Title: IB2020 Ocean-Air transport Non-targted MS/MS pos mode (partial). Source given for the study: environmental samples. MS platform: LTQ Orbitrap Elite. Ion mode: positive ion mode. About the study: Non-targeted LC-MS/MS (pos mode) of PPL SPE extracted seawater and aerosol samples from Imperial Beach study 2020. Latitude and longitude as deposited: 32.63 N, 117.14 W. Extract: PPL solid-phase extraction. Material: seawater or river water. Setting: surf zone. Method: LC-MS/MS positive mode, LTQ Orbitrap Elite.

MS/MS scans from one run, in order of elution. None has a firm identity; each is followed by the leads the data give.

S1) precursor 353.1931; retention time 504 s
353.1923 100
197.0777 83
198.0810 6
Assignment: Tentative composition C17H30NaO6+. Confidence 0.81.
Annotated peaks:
- 197.0777 C8H14NaO4+
- 353.1923 precursor

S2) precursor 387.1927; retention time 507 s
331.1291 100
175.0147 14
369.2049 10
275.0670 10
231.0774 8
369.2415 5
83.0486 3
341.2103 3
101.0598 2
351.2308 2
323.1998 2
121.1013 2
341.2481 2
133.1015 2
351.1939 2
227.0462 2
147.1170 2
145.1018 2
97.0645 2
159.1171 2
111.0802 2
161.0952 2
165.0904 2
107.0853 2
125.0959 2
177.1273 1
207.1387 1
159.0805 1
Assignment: Candidate ion formulas, none certain: C24H28NaO3+ (score 0.10, explains 63%). Precursor loses C4H8 to 331.1291.

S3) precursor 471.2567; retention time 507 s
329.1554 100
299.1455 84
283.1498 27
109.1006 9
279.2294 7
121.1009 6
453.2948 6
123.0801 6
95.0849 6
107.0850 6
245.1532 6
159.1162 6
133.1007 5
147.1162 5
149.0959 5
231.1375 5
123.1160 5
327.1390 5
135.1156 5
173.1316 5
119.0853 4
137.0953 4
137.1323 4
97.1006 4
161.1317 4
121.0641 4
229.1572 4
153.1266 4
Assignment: Candidate ion formulas, none certain: C28H39O4S+ (score 0.22, explains 92%); C22H40NaO9+ (score 0.21, explains 92%). Low-mass fragments fit 159.1162 C12H15+, 147.1162 C11H15+, 133.1007 C10H13+, 123.0801 C8H11O+, 121.1009 C9H13+, 109.1006 C8H13+, 107.0850 C8H11+, 95.0849 C7H11+.

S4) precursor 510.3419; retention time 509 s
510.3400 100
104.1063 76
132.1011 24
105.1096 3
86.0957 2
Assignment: Likely LDGCC 18:4, CCC=CCC=CCC=CCC=CCCCCC(=O)OCC(O)COC(OCC[N+](C)(C)C)C(=O)[O-] or a close isomer (C28H47NO7, [M+H]+). Likely class: Fatty Acyls. Confidence 0.78.
Chance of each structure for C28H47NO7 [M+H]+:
- LDGCC 18:4, CCC=CCC=CCC=CCC=CCCCCC(=O)OCC(O)COC(OCC[N+](C)(C)C)C(=O)[O-]: 0.78
- something else: 0.22
Annotated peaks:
- 104.1063 C5H14NO+
- 132.1011 C6H14NO2+
- 510.3400 precursor

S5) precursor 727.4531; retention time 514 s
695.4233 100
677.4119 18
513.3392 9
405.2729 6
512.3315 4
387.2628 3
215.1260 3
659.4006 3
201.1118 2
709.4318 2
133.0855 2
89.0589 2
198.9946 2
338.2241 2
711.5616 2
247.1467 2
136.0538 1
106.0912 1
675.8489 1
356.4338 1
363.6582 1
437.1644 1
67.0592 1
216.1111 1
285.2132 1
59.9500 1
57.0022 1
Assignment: Candidate ion formulas, none certain: C41H63N2O9+ (score 0.14, explains 79%). Precursor loses CH4O to 695.4233.

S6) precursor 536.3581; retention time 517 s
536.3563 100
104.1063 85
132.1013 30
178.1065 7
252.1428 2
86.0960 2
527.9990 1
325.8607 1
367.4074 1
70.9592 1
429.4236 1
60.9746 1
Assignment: Tentative composition C30H50NO7+. This ion alone may not settle the call. Confidence 0.67.
Annotated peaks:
- 104.1063 C5H14NO+
- 132.1013 C6H14NO2+
- 178.1065 C7H16NO4+
- 536.3563 precursor

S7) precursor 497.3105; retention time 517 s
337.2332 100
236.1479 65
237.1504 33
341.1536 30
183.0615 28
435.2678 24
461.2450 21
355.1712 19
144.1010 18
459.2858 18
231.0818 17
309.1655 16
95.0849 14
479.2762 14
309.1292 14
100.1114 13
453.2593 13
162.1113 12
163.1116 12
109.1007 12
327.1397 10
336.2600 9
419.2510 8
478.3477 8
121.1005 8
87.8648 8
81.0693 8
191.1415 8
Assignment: Tentative composition C27H45O8+. A better scan would help confirm this.

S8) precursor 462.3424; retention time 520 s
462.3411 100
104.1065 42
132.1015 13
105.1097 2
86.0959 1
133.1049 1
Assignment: Tentatively LDGCC 14:0, CCCCCCCCCCCCCC(=O)OCC(O)COC(OCC[N+](C)(C)C)C(=O)[O-] or a related isomer (C24H47NO7, [M+H]+). Confidence 0.63.
Chance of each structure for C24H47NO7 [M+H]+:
- LDGCC 14:0, CCCCCCCCCCCCCC(=O)OCC(O)COC(OCC[N+](C)(C)C)C(=O)[O-]: 0.63
- something else: 0.37
Annotated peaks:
- 104.1065 C5H14NO+
- 132.1015 C6H14NO2+
- 462.3411 precursor

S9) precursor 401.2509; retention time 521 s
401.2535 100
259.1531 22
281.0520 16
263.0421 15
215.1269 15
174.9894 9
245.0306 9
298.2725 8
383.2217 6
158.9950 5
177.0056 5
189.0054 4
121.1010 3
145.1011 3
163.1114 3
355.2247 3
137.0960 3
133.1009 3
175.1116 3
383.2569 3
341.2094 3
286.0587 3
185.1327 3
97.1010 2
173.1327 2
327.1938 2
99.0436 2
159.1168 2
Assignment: Low-mass fragments fit 163.1114 C11H15O+, 137.0960 C9H13O+, 133.1009 C10H13+, 121.1010 C9H13+, 99.0436 C5H7O2+, 97.1010 C7H13+.

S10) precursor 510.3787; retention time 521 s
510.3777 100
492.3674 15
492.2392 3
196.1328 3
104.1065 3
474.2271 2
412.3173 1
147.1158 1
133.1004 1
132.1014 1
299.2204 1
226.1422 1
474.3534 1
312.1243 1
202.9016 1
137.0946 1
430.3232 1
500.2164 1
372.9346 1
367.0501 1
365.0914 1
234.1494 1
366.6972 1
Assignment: Tentative composition C29H52NO6+. Confidence 0.79.
Chance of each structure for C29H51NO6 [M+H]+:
- CCCCCCCCCCCCCCCCCC1(C)OC(=O)C(CN2C(=O)CCC2C(=O)OC)C1O: 0.16
- CCC(CC(=O)C1CCN(C(=O)CCCCCCCCCCCCCCCCC(=O)O)CC1)C(=O)O: 0.04
- something else: 0.80
Annotated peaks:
- 104.1065 C5H14NO+
- 132.1014 C6H14NO2+
- 133.1004 C10H13+
- 137.0946 C9H13O+
- 147.1158 C11H15+
- 196.1328 C11H18NO2+
- 226.1422 C12H20NO3+
- 299.2204 C17H31O4+
- 492.3674 C29H50NO5+ (H2O lost)
- 510.3777 precursor

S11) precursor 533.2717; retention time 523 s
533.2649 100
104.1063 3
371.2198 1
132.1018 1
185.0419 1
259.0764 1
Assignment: Low-mass fragments fit 132.1018 C6H14NO2+, 104.1063 C5H14NO+. Possible markers: 104.1063 (choline).

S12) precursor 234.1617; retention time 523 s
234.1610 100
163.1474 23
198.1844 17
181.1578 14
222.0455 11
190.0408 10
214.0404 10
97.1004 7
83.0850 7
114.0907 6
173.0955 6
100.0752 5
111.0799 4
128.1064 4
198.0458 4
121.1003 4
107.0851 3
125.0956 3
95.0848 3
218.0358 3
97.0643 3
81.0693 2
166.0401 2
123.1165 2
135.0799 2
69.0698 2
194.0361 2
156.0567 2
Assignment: Tentative composition C12H25ClNO+. Confidence 0.79.
Annotated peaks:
- 69.0698 C5H9+
- 81.0693 C6H9+
- 83.0850 C6H11+
- 95.0848 C7H11+
- 97.0643 C6H9O+
- 97.1004 C7H13+
- 100.0752 C5H10NO+
- 107.0851 C8H11+
- 111.0799 C7H11O+
- 114.0907 C6H12NO+
- 121.1003 C9H13+
- 123.1165 C9H15+
- 125.0956 C8H13O+
- 128.1064 C7H14NO+
- 198.1844 C12H24NO+ (HCl lost)
- 234.1610 precursor

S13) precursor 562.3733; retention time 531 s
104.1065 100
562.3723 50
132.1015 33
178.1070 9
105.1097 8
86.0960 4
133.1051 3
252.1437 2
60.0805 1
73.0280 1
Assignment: Tentatively LDGCC 22:6, CCC=CCC=CCC=CCC=CCC=CCC=CCCC(=O)OCC(O)COC(OCC[N+](C)(C)C)C(=O)[O-] or a related isomer (C32H51NO7, [M+H]+). Confidence 0.65.
Chance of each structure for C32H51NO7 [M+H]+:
- LDGCC 22:6, CCC=CCC=CCC=CCC=CCC=CCC=CCCC(=O)OCC(O)COC(OCC[N+](C)(C)C)C(=O)[O-]: 0.65
- CCC=CCC=CCC=CCC=CCC=CCC=CCCC(=O)OC(CO)COC(OCC[N+](C)(C)C)C(=O)[O-] (in silico): 0.03
- something else: 0.32
Annotated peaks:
- 104.1065 C5H14NO+
- 132.1015 C6H14NO2+
- 178.1070 C7H16NO4+
- 562.3723 precursor

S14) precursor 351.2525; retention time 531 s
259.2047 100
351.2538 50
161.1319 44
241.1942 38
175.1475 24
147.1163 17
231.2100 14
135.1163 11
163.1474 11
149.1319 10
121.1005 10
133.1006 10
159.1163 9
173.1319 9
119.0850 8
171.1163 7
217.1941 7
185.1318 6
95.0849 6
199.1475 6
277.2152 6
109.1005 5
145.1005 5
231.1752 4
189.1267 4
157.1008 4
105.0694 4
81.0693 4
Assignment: Probably MG 18:4, C21H34O4, as [M+H]+. Confidence 0.73.
Annotated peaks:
- 95.0849 C7H11+
- 109.1005 C8H13+
- 119.0850 C9H11+
- 121.1005 C9H13+
- 133.1006 C10H13+
- 135.1163 C10H15+
- 145.1005 C11H13+
- 147.1163 C11H15+
- 149.1319 C11H17+
- 159.1163 C12H15+
- 161.1319 C12H17+
- 163.1474 C12H19+
- 171.1163 C13H15+
- 173.1319 C13H17+
- 175.1475 C13H19+
- 185.1318 C14H17+
- 217.1941 C16H25+
- 231.2100 C17H27+
- 241.1942 C18H25+
- 259.2047 C18H27O+ (C3H8O3 lost)
- 277.2152 C18H29O2+ (C3H6O2 lost)
- 351.2538 precursor

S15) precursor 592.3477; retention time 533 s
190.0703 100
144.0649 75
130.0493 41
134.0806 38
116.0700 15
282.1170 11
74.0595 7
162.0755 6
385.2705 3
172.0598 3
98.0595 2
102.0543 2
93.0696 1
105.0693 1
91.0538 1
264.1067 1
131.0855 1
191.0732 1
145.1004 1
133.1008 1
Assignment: Candidate ion formulas, none certain: C32H50NO9+ (score 0.85, explains 98%). Assuming C32H50NO9+: assigned ions: 282.1170 C10H20NO8+, 190.0703 C7H12NO5+, 162.0755 C6H12NO4+.

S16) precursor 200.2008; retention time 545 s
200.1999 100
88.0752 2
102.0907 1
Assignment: Tentatively Dodecanamide, CCCCCCCCCCCC(N)=O or a related isomer (C12H25NO, [M+H]+). Confidence 0.60.
Chance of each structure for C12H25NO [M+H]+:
- Dodecanamide, CCCCCCCCCCCC(N)=O: 0.60
- something else: 0.40
Annotated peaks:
- 88.0752 C4H10NO+
- 102.0907 C5H12NO+ (C7H14 lost)
- 200.1999 precursor

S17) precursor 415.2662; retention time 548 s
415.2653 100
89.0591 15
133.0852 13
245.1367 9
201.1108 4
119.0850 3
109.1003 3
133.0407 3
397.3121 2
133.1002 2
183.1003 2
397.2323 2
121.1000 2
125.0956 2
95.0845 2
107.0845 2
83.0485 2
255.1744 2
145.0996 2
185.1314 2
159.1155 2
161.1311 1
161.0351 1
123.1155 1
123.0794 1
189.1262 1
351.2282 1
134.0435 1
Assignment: Candidate ion formulas, none certain: C20H40NaO7+ (score 0.25, explains 80%). Low-mass fragments fit 159.1155 C12H15+, 133.1002 C10H13+, 133.0852 C6H13O3+, 125.0956 C8H13O+, 121.1000 C9H13+, 119.0850 C9H11+, 109.1003 C8H13+, 107.0845 C8H11+, 95.0845 C7H11+, 89.0591 C4H9O2+, 83.0485 C5H7O+. Possible markers: 133.0852 (polyethylene glycol unit), 89.0591 (polyethylene glycol unit).

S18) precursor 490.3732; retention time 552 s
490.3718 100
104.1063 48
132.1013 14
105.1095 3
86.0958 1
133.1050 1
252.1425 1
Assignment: Likely LDGCC 16:0, CCCCCCCCCCCCCCCC(=O)OCC(O)COC(OCC[N+](C)(C)C)C(=O)[O-] or a close isomer (C26H51NO7, [M+H]+). Confidence 0.84.
Chance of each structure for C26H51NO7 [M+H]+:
- LDGCC 16:0, CCCCCCCCCCCCCCCC(=O)OCC(O)COC(OCC[N+](C)(C)C)C(=O)[O-]: 0.84
- something else: 0.16
Annotated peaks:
- 104.1063 C5H14NO+
- 132.1013 C6H14NO2+
- 490.3718 precursor

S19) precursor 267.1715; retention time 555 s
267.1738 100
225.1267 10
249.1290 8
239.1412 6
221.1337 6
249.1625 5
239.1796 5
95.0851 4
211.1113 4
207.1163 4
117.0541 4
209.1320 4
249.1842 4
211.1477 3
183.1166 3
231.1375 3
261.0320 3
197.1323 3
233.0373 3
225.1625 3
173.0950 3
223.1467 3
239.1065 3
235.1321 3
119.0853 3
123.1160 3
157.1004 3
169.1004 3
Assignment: Tentative composition C19H23O+. Confidence 0.70.
Annotated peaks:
- 95.0851 C7H11+
- 119.0853 C9H11+
- 123.1160 C9H15+
- 157.1004 C12H13+
- 169.1004 C13H13+ (C6H10O lost)
- 173.0950 C12H13O+ (C7H10 lost)
- 183.1166 C14H15+ (C5H8O lost)
- 197.1323 C15H17+ (C4H6O lost)
- 207.1163 C16H15+ (C3H8O lost)
- 209.1320 C16H17+ (C3H6O lost)
- 211.1113 C15H15O+ (C4H8 lost)
- 211.1477 C16H19+ (C3H4O lost)
- 223.1467 C17H19+ (C2H4O lost)
- 225.1267 C16H17O+ (C3H6 lost)
- 225.1625 C17H21+ (C2H2O lost)
- 239.1412 C17H19O+ (C2H4 lost)
- 249.1625 C19H21+ (H2O lost)
- 267.1738 precursor
